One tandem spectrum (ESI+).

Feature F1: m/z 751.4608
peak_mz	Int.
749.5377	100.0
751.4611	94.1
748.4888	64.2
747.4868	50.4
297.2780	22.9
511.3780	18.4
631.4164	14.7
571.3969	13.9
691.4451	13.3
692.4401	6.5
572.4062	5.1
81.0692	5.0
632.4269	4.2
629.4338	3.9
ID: Losses from the precursor: C6H12O6 to 571.3969. Low-mass fragments fit 81.0692 C6H9+. Formula: undetermined. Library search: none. Retention time: 6.9 min.

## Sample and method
Organism: Homo sapiens
Mass spectrometer: maXis
This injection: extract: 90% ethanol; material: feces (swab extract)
Dataset: AMG 500 09202016
